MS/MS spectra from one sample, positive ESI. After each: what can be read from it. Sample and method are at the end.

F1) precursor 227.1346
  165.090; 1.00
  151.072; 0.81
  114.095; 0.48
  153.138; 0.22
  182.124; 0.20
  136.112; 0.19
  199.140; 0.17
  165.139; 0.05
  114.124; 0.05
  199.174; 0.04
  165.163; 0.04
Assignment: Precursor loses CO to 199.140. Small ions: 165.139 C10H17N2+. No confident formula. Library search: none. RT = 1.4 min

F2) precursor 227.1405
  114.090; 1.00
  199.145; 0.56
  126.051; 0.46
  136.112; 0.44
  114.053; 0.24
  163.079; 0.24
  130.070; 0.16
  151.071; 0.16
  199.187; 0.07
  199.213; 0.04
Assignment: Ion C11H19N2O3+, likely [M+H]+ of C11H18N2O3; structure open. Confidence 0.73. RT = 1.6 min.
Peaks:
m/z 199.145 C10H19N2O2+ loss of CO
m/z 136.112 C9H14N+ loss of C2H5NO3
m/z 114.090 C6H12NO+
Chance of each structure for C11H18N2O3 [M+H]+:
cyclo(L-Leu-L-4-Hyp), CC(C)CC1NC(=O)C2CC(O)CN2C1=O, p=20%
cyclo(2-Hydroxy-Pro-Leu), CC(C)CC1NC(=O)C2(O)CCCN2C1=O, p=6%
CC(C)CC1N=C(O)C2CCC(O)N2C1=O, p=4%
something else, p=70%

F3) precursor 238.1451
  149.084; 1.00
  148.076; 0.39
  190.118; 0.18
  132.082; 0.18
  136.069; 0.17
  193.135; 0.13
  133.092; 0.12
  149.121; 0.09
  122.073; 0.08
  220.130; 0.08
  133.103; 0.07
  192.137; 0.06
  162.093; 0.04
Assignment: The ion is C13H20NO3+. This scan alone may not settle the call. RT = 1.7 min

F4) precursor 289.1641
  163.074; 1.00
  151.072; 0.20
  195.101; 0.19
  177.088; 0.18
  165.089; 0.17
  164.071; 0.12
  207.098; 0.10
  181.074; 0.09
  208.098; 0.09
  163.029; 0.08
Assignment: Ion C10H21N6O4+, likely [M+H]+ of C10H20N6O4; structure open. Likely class: Organooxygen compounds. This scan alone may not settle the call. Confidence 0.75. RT = 1.7 min.
Peaks:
m/z 207.098 C8H11N6O+ loss of C2H10O3
m/z 195.101 C9H13N3O2+•
m/z 177.088 C7H9N6+
m/z 165.089 C8H11N3O+•
m/z 163.074 C8H9N3O+•
Chance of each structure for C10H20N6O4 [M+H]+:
COCNc1nc(NCOC)nc(N(CO)COC)n1, p=24%
COCN(CO)c1nc(N)nc(N(COC)COC)n1, p=16%
something else, p=60%

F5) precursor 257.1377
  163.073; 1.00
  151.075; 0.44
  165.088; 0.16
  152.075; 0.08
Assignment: Ion formula probably C9H17N6O3+. Confidence 0.64. RT = 1.7 min.
Peaks:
m/z 165.088 C6H9N6+ loss of C3H8O3
m/z 163.073 C6H7N6+ loss of C3H10O3
Chance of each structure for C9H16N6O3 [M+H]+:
COCNc1nc(NCC=O)nc(NCOC)n1, p=11%
N-[4,6-bis(methoxymethylamino)-1,3,5-triazin-2-yl]acetamide, COCNc1nc(NCOC)nc(NC(C)=O)n1, p=5%
something else, p=84%

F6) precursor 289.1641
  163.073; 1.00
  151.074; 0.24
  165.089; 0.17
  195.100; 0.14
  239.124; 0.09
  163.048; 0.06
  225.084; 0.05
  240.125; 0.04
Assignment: Ion C10H21N6O4+, likely [M+H]+ of C10H20N6O4; structure open. Likely class: Organooxygen compounds. This scan alone may not settle the call. Confidence 0.74. RT = 1.7 min.
Peaks:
m/z 239.124 C9H15N6O2+ loss of CH6O2
m/z 195.100 C9H13N3O2+•
m/z 165.089 C8H11N3O+•
m/z 163.073 C8H9N3O+•
Chance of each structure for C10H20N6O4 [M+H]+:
COCNc1nc(NCOC)nc(N(CO)COC)n1, p=24%
COCN(CO)c1nc(N)nc(N(COC)COC)n1, p=16%
something else, p=60%

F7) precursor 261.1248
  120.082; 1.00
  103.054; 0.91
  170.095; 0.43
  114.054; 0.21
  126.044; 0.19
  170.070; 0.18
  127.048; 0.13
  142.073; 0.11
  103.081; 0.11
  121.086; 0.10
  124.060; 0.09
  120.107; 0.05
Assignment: Ion formula probably C14H17N2O3+. RT = 1.8 min

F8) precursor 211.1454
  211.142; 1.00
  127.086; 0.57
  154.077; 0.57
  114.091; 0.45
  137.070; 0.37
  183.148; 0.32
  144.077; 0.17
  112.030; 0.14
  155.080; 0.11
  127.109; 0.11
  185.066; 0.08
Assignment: [M+H]+ of C11H18N2O2; a weak lead is Cyclo(proline-leucine), CC(C)CC1NC(=O)C2CCCN2C1=O or something close to it. Likely class: Carboxylic acids and derivatives. Confidence 0.61. RT = 1.8 min.
Peaks:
m/z 211.142 precursor
m/z 183.148 C10H19N2O+ loss of CO
m/z 137.070 C7H9N2O+ loss of C4H10O
m/z 127.086 C6H11N2O+ loss of C5H8O
m/z 114.091 C6H12NO+ loss of C5H7NO
Chance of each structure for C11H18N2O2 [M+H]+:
Cyclo(proline-leucine), CC(C)CC1NC(=O)C2CCCN2C1=O, p=61%
something else, p=39%

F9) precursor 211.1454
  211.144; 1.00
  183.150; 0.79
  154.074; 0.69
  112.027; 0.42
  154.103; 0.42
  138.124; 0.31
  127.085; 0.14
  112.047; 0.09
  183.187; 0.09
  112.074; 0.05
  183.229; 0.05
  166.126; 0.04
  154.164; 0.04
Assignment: Ion C11H19N2O2+, likely [M+H]+ of C11H18N2O2; structure open. RT = 1.8 min

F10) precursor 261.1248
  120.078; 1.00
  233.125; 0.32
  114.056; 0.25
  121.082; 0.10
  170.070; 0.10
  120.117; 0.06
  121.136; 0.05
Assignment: The ion is C14H17N2O3+. This scan alone may not settle the call. Confidence 0.97. RT = 1.8 min.
Peaks:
m/z 114.056 C5H8NO2+

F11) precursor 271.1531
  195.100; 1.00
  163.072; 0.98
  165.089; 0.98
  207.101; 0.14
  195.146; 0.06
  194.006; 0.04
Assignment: Ranked ion formulas (unconfirmed): C8H24N4O4P+ 0.34. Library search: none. RT = 1.9 min

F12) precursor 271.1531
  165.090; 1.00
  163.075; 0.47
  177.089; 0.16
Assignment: Ranked ion formulas (unconfirmed): C8H24N4O4P+ 0.16. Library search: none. RT = 1.9 min

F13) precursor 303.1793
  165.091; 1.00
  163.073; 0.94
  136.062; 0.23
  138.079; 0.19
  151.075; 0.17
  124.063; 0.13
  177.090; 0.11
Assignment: Ion formula probably C11H23N6O4+. This scan alone may not settle the call. Confidence 0.89. RT = 1.9 min.
Peaks:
m/z 177.090 C9H11N3O+•
m/z 163.073 C6H7N6+
m/z 138.079 C7H10N2O+•
m/z 136.062 C5H6N5+

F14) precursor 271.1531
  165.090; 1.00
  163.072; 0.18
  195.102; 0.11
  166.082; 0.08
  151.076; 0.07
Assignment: Ranked ion formulas (unconfirmed): C8H24N4O4P+ 0.19; C14H23O5+ 0.11. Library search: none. RT = 1.9 min

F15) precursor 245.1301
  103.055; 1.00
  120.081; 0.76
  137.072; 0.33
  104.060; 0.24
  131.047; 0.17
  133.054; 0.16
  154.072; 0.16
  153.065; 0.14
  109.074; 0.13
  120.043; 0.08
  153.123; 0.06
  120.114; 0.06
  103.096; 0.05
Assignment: [M+H]+ of C14H16N2O2; a weak lead is cyclo(L-Phe-D-Pro), O=C1NC(Cc2ccccc2)C(=O)N2CCCC12 or something close to it. Likely class: Carboxylic acids and derivatives. This scan alone may not settle the call. Confidence 0.61. RT = 2.0 min.
Peaks:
m/z 153.065 C7H9N2O2+ loss of C7H8
m/z 137.072 C7H9N2O+
m/z 120.081 C8H10N+
m/z 103.055 C8H7+
Chance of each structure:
cyclo(L-Phe-D-Pro), O=C1NC(Cc2ccccc2)C(=O)N2CCCC12 as [M+H]+, p=61%
Prolylyphenylalanine, O=C(O)C(Cc1ccccc1)NC(=O)C1CCCN1 as [M+H-H2O]+, p=3%
something else, p=36%

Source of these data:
Organism or sample type: Salinispora mooreana
Instrument: 6520 Quadrupole Time-of-Flight LC/MS
Study design: Twenty-one Salinispora strains were grown in A1 medium in triplicate and extracted with ethyl acetate after 7 and 12 days of culture. The study profiles chemical diversity (chemotyping) across species and strains, with medium blanks as controls.
Extract: ethyl acetate
Setting: isolation site: Red sea
Time: day 12
Strain: CNY_646
Medium: A1 medium
Data set: Salinispora chemotyping project
